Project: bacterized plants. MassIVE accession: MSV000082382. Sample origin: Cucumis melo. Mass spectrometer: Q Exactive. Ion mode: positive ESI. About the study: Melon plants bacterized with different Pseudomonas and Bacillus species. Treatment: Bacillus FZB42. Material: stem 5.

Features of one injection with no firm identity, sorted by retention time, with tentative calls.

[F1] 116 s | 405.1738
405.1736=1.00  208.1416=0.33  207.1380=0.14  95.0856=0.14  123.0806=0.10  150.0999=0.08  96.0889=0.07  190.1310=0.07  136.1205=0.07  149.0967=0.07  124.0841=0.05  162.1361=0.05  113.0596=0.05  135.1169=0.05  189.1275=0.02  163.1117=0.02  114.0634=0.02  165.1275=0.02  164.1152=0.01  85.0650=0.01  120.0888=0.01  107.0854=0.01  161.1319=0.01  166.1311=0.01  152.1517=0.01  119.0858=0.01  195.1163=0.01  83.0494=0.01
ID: Low-mass fragments fit 165.1275 C11H17O+, 163.1117 C11H15O+, 149.0967 C10H13O+, 135.1169 C10H15+, 123.0806 C8H11O+, 113.0596 C6H9O2+, 95.0856 C7H11+.

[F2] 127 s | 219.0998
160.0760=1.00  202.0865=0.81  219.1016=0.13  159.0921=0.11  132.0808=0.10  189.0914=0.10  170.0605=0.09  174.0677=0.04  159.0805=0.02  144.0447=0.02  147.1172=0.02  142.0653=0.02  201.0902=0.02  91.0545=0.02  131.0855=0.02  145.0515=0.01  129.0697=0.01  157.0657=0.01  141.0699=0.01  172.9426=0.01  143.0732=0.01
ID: Tentative composition C11H16NaO3+. This ion alone may not settle the call. Much of the strong signal is not assigned to this ion.

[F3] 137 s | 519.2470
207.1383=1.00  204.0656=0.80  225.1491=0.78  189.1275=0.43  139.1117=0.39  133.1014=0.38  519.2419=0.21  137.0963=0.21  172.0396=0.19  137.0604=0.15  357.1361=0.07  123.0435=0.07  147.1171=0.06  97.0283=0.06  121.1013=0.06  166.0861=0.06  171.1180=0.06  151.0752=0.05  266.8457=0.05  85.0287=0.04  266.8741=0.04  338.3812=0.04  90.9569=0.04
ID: Low-mass fragments fit 147.1171 C11H15+, 139.1117 C9H15O+, 137.0963 C9H13O+, 137.0604 C8H9O2+, 133.1014 C10H13+, 121.1013 C9H13+, 97.0283 C5H5O2+.

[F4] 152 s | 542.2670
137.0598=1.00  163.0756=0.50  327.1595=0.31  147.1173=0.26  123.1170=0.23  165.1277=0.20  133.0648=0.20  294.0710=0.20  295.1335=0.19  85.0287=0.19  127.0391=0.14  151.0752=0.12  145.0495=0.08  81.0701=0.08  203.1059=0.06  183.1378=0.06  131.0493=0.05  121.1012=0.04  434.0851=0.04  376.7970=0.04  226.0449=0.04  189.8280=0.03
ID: Low-mass fragments fit 165.1277 C11H17O+, 147.1173 C11H15+, 127.0391 C6H7O3+, 123.1170 C9H15+, 85.0287 C4H5O2+, 81.0701 C6H9+.

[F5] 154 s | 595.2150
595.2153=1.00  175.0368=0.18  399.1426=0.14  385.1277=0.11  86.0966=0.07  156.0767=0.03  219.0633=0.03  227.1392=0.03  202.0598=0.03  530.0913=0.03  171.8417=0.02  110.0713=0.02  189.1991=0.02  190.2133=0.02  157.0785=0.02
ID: Low-mass fragments fit 156.0767 C6H10N3O2+, 110.0713 C5H8N3+, 86.0966 C5H12N+. Commonly read as 86.0966 (leucine or isoleucine immonium), though other structures fit.

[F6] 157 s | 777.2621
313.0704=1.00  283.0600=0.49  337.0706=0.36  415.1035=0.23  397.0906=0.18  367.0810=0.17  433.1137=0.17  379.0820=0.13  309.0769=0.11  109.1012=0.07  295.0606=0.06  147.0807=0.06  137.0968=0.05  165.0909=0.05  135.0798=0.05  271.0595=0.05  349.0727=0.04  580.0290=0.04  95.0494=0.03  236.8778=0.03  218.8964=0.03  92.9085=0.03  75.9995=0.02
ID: Low-mass fragments fit 137.0968 C9H13O+, 109.1012 C8H13+.

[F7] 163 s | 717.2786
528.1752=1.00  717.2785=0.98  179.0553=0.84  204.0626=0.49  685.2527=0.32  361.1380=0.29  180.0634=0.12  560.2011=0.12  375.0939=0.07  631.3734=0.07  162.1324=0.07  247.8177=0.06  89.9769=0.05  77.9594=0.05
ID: Likely formula C35H42N4O11 ([M+Na]+, ion C35H42N4NaO11+).
Candidates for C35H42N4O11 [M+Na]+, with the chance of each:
  COC(=O)C1C(=O)c2c([nH]c(Cc3[nH]c(C=O)c(C)c3CCO)c2C)C1c1[nH]c(CC2NC(=O)C(C(O)CO)=C2C)c(C)c1CC(O)C(=O)O (in silico): 6%
  COC(=O)C1C(=O)c2c([nH]c(Cc3[nH]c(C=O)c(C)c3CCO)c2C)C1c1[nH]c(C(O)C2NC(=O)C(C(O)CO)=C2C)c(C)c1CCC(=O)O (in silico): 4%
  other: 90%
Assigned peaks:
  717.2785 C35H42N4NaO11+ precursor
  560.2011 C28H31N3NaO8+
  361.1380 C16H22N2NaO6+
  180.0634 C7H11NNaO3+
  179.0553 C6H11O6+

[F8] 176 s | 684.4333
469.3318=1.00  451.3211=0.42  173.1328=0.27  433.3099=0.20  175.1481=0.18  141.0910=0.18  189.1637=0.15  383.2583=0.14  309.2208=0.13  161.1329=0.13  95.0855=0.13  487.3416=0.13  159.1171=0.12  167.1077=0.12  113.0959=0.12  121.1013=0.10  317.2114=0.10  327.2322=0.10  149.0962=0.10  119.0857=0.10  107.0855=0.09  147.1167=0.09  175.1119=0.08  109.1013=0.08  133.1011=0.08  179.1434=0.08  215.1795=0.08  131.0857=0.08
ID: Likely formula C36H58O11 ([M+NH4]+, ion C36H62NO11+).
Assigned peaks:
  487.3416 C30H47O5+
  327.2322 C22H31O2+
  317.2114 C20H29O3+
  309.2208 C22H29O+
  215.1795 C16H23+
  189.1637 C14H21+
  179.1434 C12H19O+
  175.1481 C13H19+
  175.1119 C12H15O+
  173.1328 C13H17+
  167.1077 C10H15O2+
  161.1329 C12H17+
  159.1171 C12H15+
  149.0962 C10H13O+
  147.1167 C11H15+
  141.0910 C8H13O2+
  133.1011 C10H13+
  131.0857 C10H11+
  121.1013 C9H13+
  119.0857 C9H11+
  113.0959 C7H13O+
  109.1013 C8H13+
  107.0855 C8H11+
  95.0855 C7H11+

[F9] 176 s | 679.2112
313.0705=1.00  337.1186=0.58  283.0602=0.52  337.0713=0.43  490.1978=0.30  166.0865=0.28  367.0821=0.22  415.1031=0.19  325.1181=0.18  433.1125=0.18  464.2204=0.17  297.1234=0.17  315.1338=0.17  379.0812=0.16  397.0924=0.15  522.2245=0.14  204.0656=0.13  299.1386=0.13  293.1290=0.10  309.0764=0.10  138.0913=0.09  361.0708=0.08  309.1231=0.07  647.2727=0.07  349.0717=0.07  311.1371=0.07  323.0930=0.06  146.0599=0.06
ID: Candidate ion formulas, none certain: C32H36N2NaO13+ 0.08. Low-mass fragments fit 138.0913 C8H12NO+.

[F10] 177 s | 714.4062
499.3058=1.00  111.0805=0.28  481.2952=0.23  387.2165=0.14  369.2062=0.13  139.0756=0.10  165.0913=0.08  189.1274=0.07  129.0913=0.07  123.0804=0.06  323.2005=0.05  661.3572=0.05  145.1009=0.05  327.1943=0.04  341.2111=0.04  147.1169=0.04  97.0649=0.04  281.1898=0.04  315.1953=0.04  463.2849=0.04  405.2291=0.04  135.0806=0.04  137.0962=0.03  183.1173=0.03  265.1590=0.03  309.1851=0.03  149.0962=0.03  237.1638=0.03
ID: The ion is C36H60NO13+. Much of the strong signal is not assigned to this ion.

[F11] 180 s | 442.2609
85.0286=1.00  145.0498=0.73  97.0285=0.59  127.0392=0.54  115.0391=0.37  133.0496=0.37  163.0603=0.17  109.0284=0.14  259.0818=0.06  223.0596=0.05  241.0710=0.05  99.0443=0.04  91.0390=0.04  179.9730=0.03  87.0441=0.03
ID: Candidate ion formulas, none certain: C26H36NO5+ 0.38. Low-mass fragments fit 163.0603 C6H11O5+, 145.0498 C6H9O4+, 127.0392 C6H7O3+, 115.0391 C5H7O3+, 109.0284 C6H5O2+, 97.0285 C5H5O2+, 85.0286 C4H5O2+. Commonly read as 163.0603 (hexose oxonium), though other structures fit.

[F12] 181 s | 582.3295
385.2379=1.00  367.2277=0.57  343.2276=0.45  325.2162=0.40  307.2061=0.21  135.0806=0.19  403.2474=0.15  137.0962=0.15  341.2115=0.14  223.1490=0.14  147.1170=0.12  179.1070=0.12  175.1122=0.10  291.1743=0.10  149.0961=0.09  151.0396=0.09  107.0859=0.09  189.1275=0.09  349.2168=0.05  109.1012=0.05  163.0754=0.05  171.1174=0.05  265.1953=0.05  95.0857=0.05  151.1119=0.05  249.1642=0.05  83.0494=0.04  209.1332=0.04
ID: [M+NH4]+ of C30H44O10; a weak lead is CC(=O)C1C(O)CC2(C)C3CC=C4C(CC(OC5OC(CO)C(O)C(O)C5O)C(=O)C4(C)C)C3(C)C(=O)CC12C or something close to it. Likely class: Steroids and steroid derivatives.
Candidates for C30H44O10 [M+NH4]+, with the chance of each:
  CC(=O)C1C(O)CC2(C)C3CC=C4C(CC(OC5OC(CO)C(O)C(O)C5O)C(=O)C4(C)C)C3(C)C(=O)CC12C: 39%
  other: 61%
Assigned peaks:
  403.2474 C24H35O5+
  385.2379 C24H33O4+
  343.2276 C22H31O3+
  341.2115 C22H29O3+
  325.2162 C22H29O2+
  307.2061 C22H27O+
  291.1743 C21H23O+
  265.1953 C20H25+
  249.1642 C19H21+
  223.1490 C17H19+
  209.1332 C16H17+
  189.1275 C13H17O+
  179.1070 C11H15O2+
  175.1122 C12H15O+
  171.1174 C13H15+
  163.0754 C10H11O2+
  151.1119 C10H15O+
  151.0396 C8H7O3+
  149.0961 C10H13O+
  147.1170 C11H15+
  137.0962 C9H13O+
  135.0806 C9H11O+
  109.1012 C8H13+
  107.0859 C8H11+
  95.0857 C7H11+
  83.0494 C5H7O+

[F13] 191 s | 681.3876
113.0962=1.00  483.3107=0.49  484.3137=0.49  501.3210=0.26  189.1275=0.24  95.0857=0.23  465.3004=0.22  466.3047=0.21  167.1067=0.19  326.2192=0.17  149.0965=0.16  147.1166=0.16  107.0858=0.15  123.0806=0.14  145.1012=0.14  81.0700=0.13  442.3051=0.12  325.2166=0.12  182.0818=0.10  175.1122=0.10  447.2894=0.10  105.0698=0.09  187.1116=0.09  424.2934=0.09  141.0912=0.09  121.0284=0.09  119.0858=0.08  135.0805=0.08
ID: [M+H]+ of C36H56O12; a weak lead is CC(C)(O)CCC(=O)C(C)(O)C1C(O)CC2(C)C3CC=C4C(CC(OC5OC(CO)C(O)C(O)C5O)C(=O)C4(C)C)C3(C)C(=O)CC12C or something close to it.
Assigned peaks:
  501.3210 C30H45O6+
  483.3107 C30H43O5+
  325.2166 C22H29O2+
  189.1275 C13H17O+
  187.1116 C13H15O+
  175.1122 C12H15O+
  167.1067 C10H15O2+
  149.0965 C10H13O+
  147.1166 C11H15+
  145.1012 C11H13+
  141.0912 C8H13O2+
  135.0805 C9H11O+
  123.0806 C8H11O+
  121.0284 C7H5O2+
  119.0858 C9H11+
  113.0962 C7H13O+
  107.0858 C8H11+
  105.0698 C8H9+
  95.0857 C7H11+
  81.0700 C6H9+

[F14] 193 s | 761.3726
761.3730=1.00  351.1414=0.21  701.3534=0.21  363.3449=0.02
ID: Tentative composition C38H58NaO14+. Likely class: Steroids and steroid derivatives.
Assigned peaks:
  761.3730 C38H58NaO14+ precursor
  351.1414 C16H24NaO7+

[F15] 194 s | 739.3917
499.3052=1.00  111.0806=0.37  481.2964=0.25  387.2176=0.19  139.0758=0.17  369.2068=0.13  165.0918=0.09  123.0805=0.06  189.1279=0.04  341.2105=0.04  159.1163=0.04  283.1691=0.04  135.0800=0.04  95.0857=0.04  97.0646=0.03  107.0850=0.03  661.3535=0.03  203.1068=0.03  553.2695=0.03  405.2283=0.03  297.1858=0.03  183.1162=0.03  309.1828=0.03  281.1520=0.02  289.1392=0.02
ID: Likely formula C38H58O14 ([M+H]+, ion C38H59O14+). Likely class: Steroids and steroid derivatives.
Candidates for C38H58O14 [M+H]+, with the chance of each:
  CC(=O)OC(C)(C)C=CC(=O)C(C)(O)C1C(O)CC2(C)C3C(O)C=C4C(CC(OC5OC(CO)C(O)C(O)C5O)C(O)C4(C)C)C3(C)C(=O)CC12C (in silico): 15%
  other: 85%
Assigned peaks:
  499.3052 C30H43O6+
  481.2964 C30H41O5+
  387.2176 C23H31O5+
  369.2068 C23H29O4+
  341.2105 C22H29O3+
  189.1279 C13H17O+
  165.0918 C10H13O2+
  159.1163 C12H15+
  139.0758 C8H11O2+
  123.0805 C8H11O+
  111.0806 C7H11O+

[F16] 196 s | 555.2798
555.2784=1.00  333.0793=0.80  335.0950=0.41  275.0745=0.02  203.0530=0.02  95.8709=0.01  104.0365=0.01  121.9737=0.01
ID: Likely formula C26H44O11 ([M+Na]+, ion C26H44NaO11+).
Assigned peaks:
  555.2784 C26H44NaO11+ precursor
  335.0950 C11H20NaO10+
  333.0793 C11H18NaO10+

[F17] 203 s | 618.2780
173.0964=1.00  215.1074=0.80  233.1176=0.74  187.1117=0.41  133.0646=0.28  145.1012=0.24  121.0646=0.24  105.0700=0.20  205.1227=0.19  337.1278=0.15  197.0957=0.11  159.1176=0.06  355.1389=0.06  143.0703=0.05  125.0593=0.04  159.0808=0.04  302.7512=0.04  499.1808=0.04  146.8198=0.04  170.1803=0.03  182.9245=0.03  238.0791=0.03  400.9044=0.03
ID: Candidate ion formulas, none certain: C28H44NO14+ 0.31. Low-mass fragments fit 159.1176 C12H15+, 145.1012 C11H13+, 143.0703 C7H11O3+, 121.0646 C8H9O+, 105.0700 C8H9+.

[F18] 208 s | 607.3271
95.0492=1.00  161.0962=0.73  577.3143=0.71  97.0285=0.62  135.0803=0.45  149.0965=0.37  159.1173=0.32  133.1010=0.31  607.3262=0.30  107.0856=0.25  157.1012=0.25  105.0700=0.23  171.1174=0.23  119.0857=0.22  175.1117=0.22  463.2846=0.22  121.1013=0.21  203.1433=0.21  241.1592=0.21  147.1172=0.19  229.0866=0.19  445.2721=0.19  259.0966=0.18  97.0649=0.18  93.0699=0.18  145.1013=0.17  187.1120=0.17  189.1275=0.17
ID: Tentative composition C36H47O8+. This ion alone may not settle the call.
Assigned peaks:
  607.3262 C36H47O8+ precursor
  463.2846 C30H39O4+
  259.0966 C15H15O4+
  241.1592 C17H21O+
  229.0866 C14H13O3+
  203.1433 C14H19O+
  189.1275 C13H17O+
  187.1120 C13H15O+
  175.1117 C12H15O+
  171.1174 C13H15+
  161.0962 C11H13O+
  159.1173 C12H15+
  157.1012 C12H13+
  149.0965 C10H13O+
  147.1172 C11H15+
  145.1013 C11H13+
  135.0803 C9H11O+
  133.1010 C10H13+
  121.1013 C9H13+
  119.0857 C9H11+
  107.0856 C8H11+
  105.0700 C8H9+
  97.0649 C6H9O+
  97.0285 C5H5O2+
  95.0492 C6H7O+
  93.0699 C7H9+

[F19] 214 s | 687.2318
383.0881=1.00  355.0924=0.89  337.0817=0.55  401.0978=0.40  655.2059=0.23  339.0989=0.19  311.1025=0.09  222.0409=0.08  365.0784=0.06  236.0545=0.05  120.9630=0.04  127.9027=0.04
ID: Likely formula C35H34N4O11 ([M+H]+, ion C35H35N4O11+).
Assigned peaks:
  655.2059 C34H31N4O10+
  401.0978 C19H17N2O8+
  383.0881 C19H15N2O7+
  365.0784 C19H13N2O6+
  355.0924 C18H15N2O6+
  339.0989 C18H15N2O5+
  337.0817 C18H13N2O5+
  311.1025 C17H15N2O4+
  222.0409 C10H8NO5+
